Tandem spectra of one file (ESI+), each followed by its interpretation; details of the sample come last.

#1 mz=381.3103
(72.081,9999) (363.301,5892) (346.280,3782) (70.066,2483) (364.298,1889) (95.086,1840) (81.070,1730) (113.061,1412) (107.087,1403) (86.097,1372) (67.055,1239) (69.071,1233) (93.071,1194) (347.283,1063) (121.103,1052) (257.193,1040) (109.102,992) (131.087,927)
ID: Precursor loses H2O to 363.301. Small ions: 131.087 C10H11+, 121.103 C9H13+, 113.061 C6H9O2+, 109.102 C8H13+, 107.087 C8H11+, 95.086 C7H11+, 93.071 C7H9+, 86.097 C5H12N+, 81.070 C6H9+, 72.081 C4H10N+, 70.066 C4H8N+, 69.071 C5H9+, 67.055 C5H7+. Often a marker: 70.066 (proline immonium); isomers are possible. Retention time: 4.1 min.

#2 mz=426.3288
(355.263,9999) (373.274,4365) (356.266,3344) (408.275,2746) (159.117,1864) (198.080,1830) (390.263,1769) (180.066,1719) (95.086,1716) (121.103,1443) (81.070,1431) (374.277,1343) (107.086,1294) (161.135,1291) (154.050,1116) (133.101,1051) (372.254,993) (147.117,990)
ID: Small ions: 147.117 C11H15+, 133.101 C10H13+, 121.103 C9H13+, 107.086 C8H11+, 95.086 C7H11+, 81.070 C6H9+. Retention time: 4.2 min.

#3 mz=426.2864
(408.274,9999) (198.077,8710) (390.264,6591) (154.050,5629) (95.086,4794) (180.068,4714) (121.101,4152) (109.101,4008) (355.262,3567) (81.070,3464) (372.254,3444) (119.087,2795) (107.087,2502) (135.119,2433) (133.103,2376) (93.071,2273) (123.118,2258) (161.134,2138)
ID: Ion formula probably C23H40NO6+. Estimated probability 0.55. Retention time: 4.2 min.
Fragment ions: 408.274 C23H38NO5+ loss of H2O | 390.264 C23H36NO4+ loss of 2 H2O | 372.254 C23H34NO3+ loss of 3 H2O | 198.077 C9H12NO4+ | 154.050 C7H8NO3+ | 123.118 C9H15+ | 121.101 C9H13+ | 109.101 C8H13+ | 107.087 C8H11+ | 95.086 C7H11+ | 93.071 C7H9+ | 81.070 C6H9+

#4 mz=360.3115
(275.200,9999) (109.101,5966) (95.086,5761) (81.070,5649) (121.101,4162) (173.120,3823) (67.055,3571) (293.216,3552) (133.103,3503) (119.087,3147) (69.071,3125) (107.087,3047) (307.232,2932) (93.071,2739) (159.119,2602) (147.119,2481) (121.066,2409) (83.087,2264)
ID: C20H42NO4+; most likely C20H38O4 as [M+NH4]+. No structure assigned. Estimated probability 0.78. Retention time: 4.3 min.
Fragment ions: 121.101 C9H13+ | 109.101 C8H13+ | 107.087 C8H11+ | 95.086 C7H11+ | 93.071 C7H9+ | 83.087 C6H11+ | 81.070 C6H9+ | 69.071 C5H9+ | 67.055 C5H7+

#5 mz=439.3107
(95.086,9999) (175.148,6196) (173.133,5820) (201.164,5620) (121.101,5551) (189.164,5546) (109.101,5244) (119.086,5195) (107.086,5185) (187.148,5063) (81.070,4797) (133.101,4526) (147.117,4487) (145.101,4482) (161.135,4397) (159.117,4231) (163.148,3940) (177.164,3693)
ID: Small ions: 173.133 C13H17+, 163.148 C12H19+, 159.117 C12H15+, 147.117 C11H15+, 145.101 C11H13+, 133.101 C10H13+, 121.101 C9H13+, 119.086 C9H11+, 109.101 C8H13+, 107.086 C8H11+, 95.086 C7H11+, 81.070 C6H9+. Candidate ion formulas, none certain: C31H39N2+ 0.13. Retention time: 4.5 min.

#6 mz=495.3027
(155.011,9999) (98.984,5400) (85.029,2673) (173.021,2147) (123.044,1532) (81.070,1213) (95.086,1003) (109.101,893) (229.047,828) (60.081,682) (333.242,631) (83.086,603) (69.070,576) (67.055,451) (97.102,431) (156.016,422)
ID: Tentatively the lipid LPG O-18:2 (C24H47O8P, [M+H]+). Estimated probability 0.59. Retention time: 4.7 min.
Fragment ions: 333.242 C21H33O3+ | 229.047 C6H14O7P+ | 173.021 C3H10O6P+ | 155.011 C3H8O5P+ | 123.044 C7H7O2+ | 109.101 C8H13+ | 98.984 H4O4P+ | 97.102 C7H13+ | 95.086 C7H11+ | 85.029 C4H5O2+ | 83.086 C6H11+ | 81.070 C6H9+ | 69.070 C5H9+ | 67.055 C5H7+

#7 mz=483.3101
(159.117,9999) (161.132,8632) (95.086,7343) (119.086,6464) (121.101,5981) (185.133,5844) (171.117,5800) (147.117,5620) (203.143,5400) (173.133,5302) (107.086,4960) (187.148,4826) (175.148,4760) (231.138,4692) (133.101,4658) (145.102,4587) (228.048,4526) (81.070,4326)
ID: Small ions: 173.133 C13H17+, 159.117 C12H15+, 147.117 C11H15+, 145.102 C11H13+, 133.101 C10H13+, 121.101 C9H13+, 119.086 C9H11+, 107.086 C8H11+, 95.086 C7H11+, 81.070 C6H9+. Candidate ion formulas, none certain: C25H43N2O7+ 0.13. Retention time: 4.8 min.

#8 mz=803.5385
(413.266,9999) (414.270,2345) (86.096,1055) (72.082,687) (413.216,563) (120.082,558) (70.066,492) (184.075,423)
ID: Small ions: 86.096 C5H12N+, 72.082 C4H10N+. Retention time: 4.8 min.

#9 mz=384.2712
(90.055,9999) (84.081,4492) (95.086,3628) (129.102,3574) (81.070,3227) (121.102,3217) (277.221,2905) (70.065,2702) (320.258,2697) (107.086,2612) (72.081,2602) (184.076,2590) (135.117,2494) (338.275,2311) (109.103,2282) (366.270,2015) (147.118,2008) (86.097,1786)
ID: C21H38NO5+; most likely C21H37NO5 as [M+H]+. No structure assigned. Estimated probability 0.82. Retention time: 5.0 min.
Fragment ions: 320.258 C20H34NO2+ loss of CH2O2 + H2O | 184.076 C12H10NO+ | 147.118 C11H15+ | 135.117 C10H15+ | 121.102 C9H13+ | 109.103 C8H13+ | 107.086 C8H11+ | 95.086 C7H11+ | 90.055 C3H8NO2+ | 86.097 C5H12N+ | 84.081 C5H10N+ | 81.070 C6H9+ | 72.081 C4H10N+ | 70.065 C4H8N+

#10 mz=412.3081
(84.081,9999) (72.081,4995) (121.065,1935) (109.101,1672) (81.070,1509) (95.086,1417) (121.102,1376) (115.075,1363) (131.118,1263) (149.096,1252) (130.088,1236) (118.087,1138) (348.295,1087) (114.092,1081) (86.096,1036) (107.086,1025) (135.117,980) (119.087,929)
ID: Precursor loses CH2O2 + H2O to 348.295. Small ions: 135.117 C10H15+, 121.102 C9H13+, 118.087 C5H12NO2+, 109.101 C8H13+, 107.086 C8H11+, 95.086 C7H11+, 86.096 C5H12N+, 84.081 C5H10N+, 81.070 C6H9+, 72.081 C4H10N+. Often a marker: 84.081 (lysine or pipecolate immonium); isomers are possible. Candidate ion formulas, none certain: C23H42NO5+ 0.10. Retention time: 5.2 min.

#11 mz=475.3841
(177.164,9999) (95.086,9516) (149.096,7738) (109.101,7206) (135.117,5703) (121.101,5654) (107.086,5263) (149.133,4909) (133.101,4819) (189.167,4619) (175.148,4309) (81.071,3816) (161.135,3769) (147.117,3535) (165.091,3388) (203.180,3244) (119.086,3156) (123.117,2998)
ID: Small ions: 149.133 C11H17+, 147.117 C11H15+, 135.117 C10H15+, 133.101 C10H13+, 123.117 C9H15+, 121.101 C9H13+, 119.086 C9H11+, 109.101 C8H13+, 107.086 C8H11+, 95.086 C7H11+, 81.071 C6H9+. Retention time: 5.2 min.

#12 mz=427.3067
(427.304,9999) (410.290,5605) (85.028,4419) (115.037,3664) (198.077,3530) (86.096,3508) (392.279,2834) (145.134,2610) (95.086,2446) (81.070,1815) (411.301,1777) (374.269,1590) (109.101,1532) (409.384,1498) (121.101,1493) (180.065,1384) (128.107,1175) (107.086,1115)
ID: Small ions: 121.101 C9H13+, 109.101 C8H13+, 107.086 C8H11+, 95.086 C7H11+, 86.096 C5H12N+, 85.028 C4H5O2+, 81.070 C6H9+. Often a marker: 86.096 (leucine or isoleucine immonium); isomers are possible. Retention time: 5.3 min.

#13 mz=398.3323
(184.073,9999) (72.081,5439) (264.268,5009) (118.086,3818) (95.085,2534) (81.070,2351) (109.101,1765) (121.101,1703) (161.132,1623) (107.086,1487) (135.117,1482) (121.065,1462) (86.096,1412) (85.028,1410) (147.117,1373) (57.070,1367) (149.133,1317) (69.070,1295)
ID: Small ions: 149.133 C11H17+, 135.117 C10H15+, 121.101 C9H13+, 118.086 C5H12NO2+, 109.101 C8H13+, 107.086 C8H11+, 95.085 C7H11+, 86.096 C5H12N+, 85.028 C4H5O2+, 81.070 C6H9+, 72.081 C4H10N+, 69.070 C5H9+, 57.070 C4H9+. Retention time: 5.3 min.

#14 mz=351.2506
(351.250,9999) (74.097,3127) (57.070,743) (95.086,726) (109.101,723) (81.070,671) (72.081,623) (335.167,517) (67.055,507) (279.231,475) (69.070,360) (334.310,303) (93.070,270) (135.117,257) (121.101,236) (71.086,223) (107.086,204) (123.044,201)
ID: The ion is C19H36NaO4+. Another ion of the same compound would help confirm this. Retention time: 5.3 min.

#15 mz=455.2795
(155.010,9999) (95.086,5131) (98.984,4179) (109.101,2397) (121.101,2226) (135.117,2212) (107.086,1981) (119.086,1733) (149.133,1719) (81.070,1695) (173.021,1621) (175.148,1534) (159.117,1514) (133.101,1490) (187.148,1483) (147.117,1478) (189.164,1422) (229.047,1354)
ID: Tentatively the lipid LPG O-15:1 (C21H43O8P, [M+H]+). Estimated probability 0.65. Retention time: 5.4 min.
Fragment ions: 229.047 C6H14O7P+ | 189.164 C14H21+ | 187.148 C14H19+ | 175.148 C13H19+ | 173.021 C3H10O6P+ | 159.117 C12H15+ | 155.010 C3H8O5P+ | 149.133 C11H17+ | 147.117 C11H15+ | 135.117 C10H15+ | 133.101 C10H13+ | 121.101 C9H13+ | 119.086 C9H11+ | 109.101 C8H13+ | 107.086 C8H11+ | 98.984 H4O4P+ | 95.086 C7H11+ | 81.070 C6H9+

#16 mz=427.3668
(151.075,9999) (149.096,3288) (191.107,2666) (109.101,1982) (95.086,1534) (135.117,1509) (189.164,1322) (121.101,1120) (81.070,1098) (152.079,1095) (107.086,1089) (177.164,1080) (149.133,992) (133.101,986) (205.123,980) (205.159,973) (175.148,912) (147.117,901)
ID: Small ions: 149.133 C11H17+, 147.117 C11H15+, 135.117 C10H15+, 133.101 C10H13+, 121.101 C9H13+, 109.101 C8H13+, 107.086 C8H11+, 95.086 C7H11+, 81.070 C6H9+. Retention time: 5.4 min.

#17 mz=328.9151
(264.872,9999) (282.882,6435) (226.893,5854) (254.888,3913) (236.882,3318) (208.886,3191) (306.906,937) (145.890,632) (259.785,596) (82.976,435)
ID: Reads as inorganic or metal-containing ion. Estimated probability 0.80. Retention time: 8.5 min.

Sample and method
Species: Mus musculus
Mass spectrometer: Q-Exactive
Preparation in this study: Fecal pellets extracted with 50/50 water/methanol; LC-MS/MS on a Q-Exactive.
Material: feces
Setting: In chamber
Dose: 8 weeks
Latitude and longitude as deposited: 32.84 N, 117.26 W
Time: collection 1
Extract: 50/50 water/methanol
Cage: 1
Genotype: LDLR knockout
Medium: high-fat diet
Treatment: intermittent hypoxia (IHH)
Title: Mouse Fecal Metabolites
Accession: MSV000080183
